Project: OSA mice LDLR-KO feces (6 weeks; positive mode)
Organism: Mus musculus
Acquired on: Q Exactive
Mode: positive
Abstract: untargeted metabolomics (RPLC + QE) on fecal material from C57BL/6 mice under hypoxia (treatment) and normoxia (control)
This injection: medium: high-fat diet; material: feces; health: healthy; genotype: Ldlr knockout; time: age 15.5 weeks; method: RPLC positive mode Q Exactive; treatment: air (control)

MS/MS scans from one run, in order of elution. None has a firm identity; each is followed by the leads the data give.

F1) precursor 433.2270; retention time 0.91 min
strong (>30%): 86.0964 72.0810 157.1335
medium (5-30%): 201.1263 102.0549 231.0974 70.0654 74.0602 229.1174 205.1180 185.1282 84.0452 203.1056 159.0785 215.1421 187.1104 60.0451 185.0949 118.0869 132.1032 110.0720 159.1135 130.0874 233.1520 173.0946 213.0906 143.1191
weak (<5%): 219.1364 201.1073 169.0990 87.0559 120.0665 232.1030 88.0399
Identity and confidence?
Likely formula C18H32N4O8 ([M+H]+, ion C18H33N4O8+). A better scan would help confirm this. (p = 0.84).
Peak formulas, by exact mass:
m/z 60.0451 C2H6NO+
m/z 70.0654 C4H8N+
m/z 72.0810 C4H10N+
m/z 74.0602 C3H8NO+
m/z 84.0452 C4H6NO+
m/z 86.0964 C5H12N+
m/z 87.0559 C3H7N2O+
m/z 88.0399 C3H6NO2+
m/z 102.0549 C4H8NO2+
m/z 110.0720 C5H8N3+
m/z 118.0869 C5H12NO2+
m/z 120.0665 C4H10NO3+
m/z 157.1335 C8H17N2O+
m/z 159.0785 C9H9N3+•
m/z 159.1135 C7H15N2O2+
m/z 185.1282 C9H17N2O2+
m/z 187.1104 C11H13N3+•
m/z 205.1180 C8H17N2O4+
m/z 213.0906 C14H13O2+
m/z 215.1421 C15H19O+
m/z 229.1174 C10H17N2O4+
m/z 231.0974 C9H15N2O5+

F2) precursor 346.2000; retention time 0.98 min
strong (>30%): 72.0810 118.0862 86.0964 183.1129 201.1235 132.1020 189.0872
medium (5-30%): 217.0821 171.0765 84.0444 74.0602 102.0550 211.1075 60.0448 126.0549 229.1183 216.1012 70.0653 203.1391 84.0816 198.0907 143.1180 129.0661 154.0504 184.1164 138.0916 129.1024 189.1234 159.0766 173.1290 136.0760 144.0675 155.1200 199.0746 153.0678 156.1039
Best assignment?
[M+H]+ of C15H27N3O6; a weak lead is Glu-Val-Val, CC(C)C(NC(=O)C(NC(=O)C(N)CCC(=O)O)C(C)C)C(=O)O or something close to it. Likely class: Polypeptides. (p = 0.51).
Peak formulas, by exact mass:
m/z 60.0448 C2H6NO+
m/z 70.0653 C4H8N+
m/z 72.0810 C4H10N+
m/z 74.0602 C3H8NO+
m/z 84.0444 C4H6NO+
m/z 84.0816 C5H10N+
m/z 86.0964 C5H12N+
m/z 102.0550 C4H8NO2+
m/z 118.0862 C5H12NO2+
m/z 126.0549 C6H8NO2+
m/z 129.0661 C5H9N2O2+
m/z 129.1024 C6H13N2O+
m/z 132.1020 C6H14NO2+
m/z 136.0760 C8H10NO+
m/z 138.0916 C8H12NO+
m/z 143.1180 C7H15N2O+
m/z 154.0504 C7H8NO3+ (loss of C8H20N2O3)
m/z 159.0766 C6H11N2O3+ (loss of C9H17NO3)
m/z 171.0765 C7H11N2O3+ (loss of C8H17NO3)
m/z 173.1290 C8H17N2O2+ (loss of C7H11NO4)
m/z 183.1129 C9H15N2O2+ (loss of C6H13NO4)
m/z 189.0872 C7H13N2O4+ (loss of C8H15NO2)
m/z 189.1234 C8H17N2O3+ (loss of C7H11NO3)
m/z 198.0907 C13H12NO+ (loss of C2H16N2O5)
m/z 199.0746 C13H11O2+ (loss of C2H17N3O4)
m/z 201.1235 C9H17N2O3+ (loss of C6H11NO3)
m/z 203.1391 C9H19N2O3+ (loss of C6H9NO3)
m/z 211.1075 C10H15N2O3+ (loss of C5H13NO3)
m/z 216.1012 C13H14NO2+ (loss of C2H14N2O4)
m/z 217.0821 C8H13N2O5+ (loss of C7H15NO)
m/z 229.1183 C10H17N2O4+ (loss of C5H11NO2)
Possible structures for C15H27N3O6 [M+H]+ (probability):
Glu-Val-Val, CC(C)C(NC(=O)C(NC(=O)C(N)CCC(=O)O)C(C)C)C(=O)O: 10%
other: 90%

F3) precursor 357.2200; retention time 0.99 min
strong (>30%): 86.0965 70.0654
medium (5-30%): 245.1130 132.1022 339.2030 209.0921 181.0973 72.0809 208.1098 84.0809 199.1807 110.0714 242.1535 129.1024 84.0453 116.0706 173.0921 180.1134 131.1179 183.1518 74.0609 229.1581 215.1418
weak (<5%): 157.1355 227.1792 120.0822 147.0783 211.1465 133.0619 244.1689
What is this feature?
Low-mass fragments fit 116.0706 C5H10NO2+, 86.0965 C5H12N+, 84.0809 C5H10N+, 84.0453 C4H6NO+, 74.0609 C3H8NO+, 72.0809 C4H10N+, 70.0654 C4H8N+. Possible markers: 86.0965 (leucine or isoleucine immonium), 70.0654 (proline immonium). Formula candidates: C18H33N2O3S+, score 0.18.

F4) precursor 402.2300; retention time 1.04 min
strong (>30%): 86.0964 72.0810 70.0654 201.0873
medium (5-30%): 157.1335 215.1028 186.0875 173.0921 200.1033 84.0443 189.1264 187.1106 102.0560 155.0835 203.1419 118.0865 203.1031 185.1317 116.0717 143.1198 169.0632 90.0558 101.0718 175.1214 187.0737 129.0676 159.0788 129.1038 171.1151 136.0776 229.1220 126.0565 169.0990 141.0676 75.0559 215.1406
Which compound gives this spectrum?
Low-mass fragments fit 118.0865 C5H12NO2+, 116.0717 C5H10NO2+, 102.0560 C4H8NO2+, 101.0718 C4H9N2O+, 90.0558 C3H8NO2+, 86.0964 C5H12N+, 84.0443 C4H6NO+, 75.0559 C2H7N2O+, 72.0810 C4H10N+, 70.0654 C4H8N+. Possible markers: 84.0443 (glutamate or glutamine fragment), 70.0654 (proline immonium).

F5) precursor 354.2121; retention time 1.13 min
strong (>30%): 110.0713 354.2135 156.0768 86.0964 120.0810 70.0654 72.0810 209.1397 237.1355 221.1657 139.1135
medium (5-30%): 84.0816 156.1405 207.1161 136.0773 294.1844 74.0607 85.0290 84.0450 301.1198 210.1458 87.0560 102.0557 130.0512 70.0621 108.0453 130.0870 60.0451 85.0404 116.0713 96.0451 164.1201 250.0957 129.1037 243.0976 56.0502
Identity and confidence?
Best ion formula, uncertain: C16H28N5O4+. (p = 0.78).
Peak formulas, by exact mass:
m/z 56.0502 C3H6N+
m/z 60.0451 C2H6NO+
m/z 70.0654 C4H8N+
m/z 72.0810 C4H10N+
m/z 74.0607 C3H8NO+
m/z 84.0450 C4H6NO+
m/z 84.0816 C5H10N+
m/z 85.0290 C4H5O2+
m/z 85.0404 C3H5N2O+
m/z 86.0964 C5H12N+
m/z 87.0560 C3H7N2O+
m/z 96.0451 C5H6NO+
m/z 102.0557 C4H8NO2+
m/z 108.0453 C6H6NO+
m/z 110.0713 C5H8N3+
m/z 116.0713 C5H10NO2+
m/z 120.0810 C8H10N+
m/z 130.0870 C6H12NO2+
m/z 156.0768 C6H10N3O2+ (loss of C10H18N2O2)
m/z 209.1397 C10H17N4O+ (loss of C6H11NO3)
m/z 221.1657 C13H21N2O+ (loss of C3H7N3O3)
m/z 237.1355 C11H17N4O2+ (loss of C5H11NO2)
m/z 354.2135 C16H28N5O4+ precursor

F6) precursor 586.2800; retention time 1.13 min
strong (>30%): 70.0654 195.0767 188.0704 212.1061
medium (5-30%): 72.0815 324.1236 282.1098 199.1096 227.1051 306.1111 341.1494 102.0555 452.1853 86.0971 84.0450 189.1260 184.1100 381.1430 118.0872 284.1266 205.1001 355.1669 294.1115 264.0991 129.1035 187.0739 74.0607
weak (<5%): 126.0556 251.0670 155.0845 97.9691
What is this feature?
Best ion formula, uncertain: C24H40N7O10+. A better scan would help confirm this. (p = 0.52).
Peak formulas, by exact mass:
m/z 70.0654 C4H8N+
m/z 72.0815 C4H10N+
m/z 74.0607 C3H8NO+
m/z 84.0450 C4H6NO+
m/z 86.0971 C5H12N+
m/z 102.0555 C4H8NO2+
m/z 118.0872 C5H12NO2+
m/z 126.0556 C6H8NO2+
m/z 155.0845 C12H11+
m/z 188.0704 C11H10NO2+
m/z 195.0767 C9H11N2O3+
m/z 199.1096 C12H13N3+•
m/z 205.1001 C16H13+
m/z 212.1061 C14H14NO+

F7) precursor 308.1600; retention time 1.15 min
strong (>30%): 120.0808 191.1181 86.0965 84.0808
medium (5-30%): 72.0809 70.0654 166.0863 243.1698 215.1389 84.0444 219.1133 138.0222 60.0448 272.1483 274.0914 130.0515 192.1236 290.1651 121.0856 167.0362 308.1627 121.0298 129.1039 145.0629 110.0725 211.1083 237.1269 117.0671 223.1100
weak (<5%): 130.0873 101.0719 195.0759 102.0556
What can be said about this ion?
[M+H]+ of C15H21N3O4; a weak lead is H-Ala-Phe-Ala-OH, CC(N)C(=O)NC(Cc1ccccc1)C(=O)NC(C)C(=O)O or something close to it. (p = 0.51).
Peak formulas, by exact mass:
m/z 60.0448 C2H6NO+
m/z 70.0654 C4H8N+
m/z 72.0809 C4H10N+
m/z 84.0444 C4H6NO+
m/z 84.0808 C5H10N+
m/z 86.0965 C5H12N+
m/z 101.0719 C4H9N2O+
m/z 102.0556 C4H8NO2+
m/z 120.0808 C8H10N+ (loss of C7H12N2O4)
m/z 130.0873 C6H12NO2+ (loss of C9H10N2O2)
m/z 166.0863 C9H12NO2+ (loss of C6H10N2O2)
m/z 191.1181 C11H15N2O+ (loss of C4H7NO3)
m/z 195.0759 C9H11N2O3+ (loss of C6H11NO)
m/z 211.1083 C10H15N2O3+ (loss of C5H7NO)
m/z 215.1389 C10H19N2O3+ (loss of C5H3NO)
m/z 219.1133 C12H15N2O2+ (loss of C3H7NO2)
m/z 308.1627 C15H22N3O4+ precursor
Possible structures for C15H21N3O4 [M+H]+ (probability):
H-Ala-Phe-Ala-OH, CC(N)C(=O)NC(Cc1ccccc1)C(=O)NC(C)C(=O)O: 11%
other: 89%

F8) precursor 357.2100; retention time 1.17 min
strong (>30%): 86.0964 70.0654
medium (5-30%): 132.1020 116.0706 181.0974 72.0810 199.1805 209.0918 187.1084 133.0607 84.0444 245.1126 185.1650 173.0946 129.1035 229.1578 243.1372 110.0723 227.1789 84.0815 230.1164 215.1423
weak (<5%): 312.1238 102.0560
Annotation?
Low-mass fragments fit 116.0706 C5H10NO2+, 86.0964 C5H12N+, 84.0815 C5H10N+, 84.0444 C4H6NO+, 72.0810 C4H10N+, 70.0654 C4H8N+. Possible markers: 86.0964 (leucine or isoleucine immonium), 70.0654 (proline immonium).

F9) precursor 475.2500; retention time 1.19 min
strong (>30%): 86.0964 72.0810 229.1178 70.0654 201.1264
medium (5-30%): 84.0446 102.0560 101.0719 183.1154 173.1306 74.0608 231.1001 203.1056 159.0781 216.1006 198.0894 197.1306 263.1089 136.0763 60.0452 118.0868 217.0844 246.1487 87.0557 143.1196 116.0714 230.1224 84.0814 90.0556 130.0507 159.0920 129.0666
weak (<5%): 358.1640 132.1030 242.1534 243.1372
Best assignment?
Likely formula C19H34N6O8 ([M+H]+, ion C19H35N6O8+). A better scan would help confirm this. (p = 0.76).
Peak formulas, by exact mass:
m/z 60.0452 C2H6NO+
m/z 70.0654 C4H8N+
m/z 72.0810 C4H10N+
m/z 74.0608 C3H8NO+
m/z 84.0446 C4H6NO+
m/z 84.0814 C5H10N+
m/z 86.0964 C5H12N+
m/z 87.0557 C3H7N2O+
m/z 90.0556 C3H8NO2+
m/z 101.0719 C4H9N2O+
m/z 102.0560 C4H8NO2+
m/z 116.0714 C5H10NO2+
m/z 118.0868 C5H12NO2+
m/z 129.0666 C5H9N2O2+
m/z 130.0507 C5H8NO3+
m/z 132.1030 C6H14NO2+
m/z 136.0763 C8H10NO+
m/z 159.0781 C9H9N3+•
m/z 159.0920 C10H11N2+
m/z 201.1264 C14H17O+
m/z 229.1178 C10H17N2O4+
m/z 242.1534 C16H20NO+
m/z 246.1487 C15H20NO2+
m/z 263.1089 C7H15N6O5+
Possible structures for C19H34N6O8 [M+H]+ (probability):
CC(C)CC(NC(=O)C(NC(=O)C(CC(N)=O)NC(=O)C(N)CCC(N)=O)C(C)O)C(=O)O (in silico): 7%
CCC(C)C(NC(=O)C(NC(=O)C(CC(N)=O)NC(=O)C(N)CCC(N)=O)C(C)O)C(=O)O (in silico): 3%
other: 90%

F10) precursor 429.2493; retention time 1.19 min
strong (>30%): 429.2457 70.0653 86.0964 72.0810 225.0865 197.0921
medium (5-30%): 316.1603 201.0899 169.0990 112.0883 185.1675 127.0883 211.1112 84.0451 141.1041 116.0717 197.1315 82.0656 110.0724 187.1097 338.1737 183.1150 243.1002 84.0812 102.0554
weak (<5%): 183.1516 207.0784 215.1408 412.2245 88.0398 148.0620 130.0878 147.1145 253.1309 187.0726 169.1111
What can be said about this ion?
Low-mass fragments fit 116.0717 C5H10NO2+, 102.0554 C4H8NO2+, 88.0398 C3H6NO2+, 86.0964 C5H12N+, 84.0812 C5H10N+, 84.0451 C4H6NO+, 82.0656 C5H8N+, 72.0810 C4H10N+, 70.0653 C4H8N+. Possible markers: 86.0964 (leucine or isoleucine immonium), 70.0653 (proline immonium).

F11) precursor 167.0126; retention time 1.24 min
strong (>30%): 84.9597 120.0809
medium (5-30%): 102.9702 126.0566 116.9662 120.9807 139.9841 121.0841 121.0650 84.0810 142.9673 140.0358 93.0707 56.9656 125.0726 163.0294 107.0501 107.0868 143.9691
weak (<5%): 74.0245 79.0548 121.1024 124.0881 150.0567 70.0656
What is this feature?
Reads as calcium adduct ion (CaC5H7N2O2+). A better scan would help confirm this. (p = 0.84)

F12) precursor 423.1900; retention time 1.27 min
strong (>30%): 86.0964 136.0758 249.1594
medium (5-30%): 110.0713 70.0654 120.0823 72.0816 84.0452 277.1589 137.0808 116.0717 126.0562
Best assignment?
Low-mass fragments fit 86.0964 C5H12N+, 84.0452 C4H6NO+, 72.0816 C4H10N+, 70.0654 C4H8N+. Possible markers: 86.0964 (leucine or isoleucine immonium).

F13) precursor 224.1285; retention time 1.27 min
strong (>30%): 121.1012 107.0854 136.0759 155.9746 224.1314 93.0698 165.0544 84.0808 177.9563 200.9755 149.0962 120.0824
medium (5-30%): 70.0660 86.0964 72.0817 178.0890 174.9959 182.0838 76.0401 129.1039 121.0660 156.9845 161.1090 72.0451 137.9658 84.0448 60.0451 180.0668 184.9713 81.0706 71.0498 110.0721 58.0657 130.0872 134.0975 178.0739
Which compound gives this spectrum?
Mass differences fit C3H9N to 165.0544, C2H5NO2 to 149.0962. Low-mass fragments fit 134.0975 C9H12N+, 130.0872 C6H12NO2+, 121.1012 C9H13+, 107.0854 C8H11+, 93.0698 C7H9+, 86.0964 C5H12N+, 84.0808 C5H10N+, 84.0448 C4H6NO+, 81.0706 C6H9+, 76.0401 C2H6NO2+, 72.0817 C4H10N+, 72.0451 C3H6NO+, 71.0498 C4H7O+, 70.0660 C4H8N+, 60.0451 C2H6NO+, 58.0657 C3H8N+. Possible markers: 86.0964 (leucine or isoleucine immonium), 84.0808 (lysine or pipecolate immonium), 70.0660 (proline immonium). Formula candidates: C12H18NO3+, score 0.50.

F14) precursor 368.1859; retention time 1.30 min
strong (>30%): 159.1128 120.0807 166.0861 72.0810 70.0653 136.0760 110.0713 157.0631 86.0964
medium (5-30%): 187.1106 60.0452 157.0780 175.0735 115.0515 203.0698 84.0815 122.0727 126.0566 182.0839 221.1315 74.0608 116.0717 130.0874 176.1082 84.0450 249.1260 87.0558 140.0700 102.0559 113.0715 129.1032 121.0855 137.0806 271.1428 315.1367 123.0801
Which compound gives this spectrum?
Low-mass fragments fit 130.0874 C6H12NO2+, 129.1032 C6H13N2O+, 120.0807 C8H10N+, 116.0717 C5H10NO2+, 113.0715 C5H9N2O+, 102.0559 C4H8NO2+, 87.0558 C3H7N2O+, 86.0964 C5H12N+, 84.0815 C5H10N+, 84.0450 C4H6NO+, 74.0608 C3H8NO+, 72.0810 C4H10N+, 70.0653 C4H8N+, 60.0452 C2H6NO+. Possible markers: 120.0807 (phenylalanine immonium), 86.0964 (leucine or isoleucine immonium), 84.0815 (lysine or pipecolate immonium).

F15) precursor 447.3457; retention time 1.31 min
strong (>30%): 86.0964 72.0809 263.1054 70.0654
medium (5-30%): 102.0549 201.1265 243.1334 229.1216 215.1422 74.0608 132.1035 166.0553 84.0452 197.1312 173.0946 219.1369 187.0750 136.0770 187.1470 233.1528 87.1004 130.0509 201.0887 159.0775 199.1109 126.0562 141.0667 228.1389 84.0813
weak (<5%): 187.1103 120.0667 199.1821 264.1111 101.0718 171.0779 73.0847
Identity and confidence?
Low-mass fragments fit 102.0549 C4H8NO2+, 86.0964 C5H12N+, 84.0813 C5H10N+, 84.0452 C4H6NO+, 74.0608 C3H8NO+, 72.0809 C4H10N+, 70.0654 C4H8N+. Possible markers: 86.0964 (leucine or isoleucine immonium), 70.0654 (proline immonium).
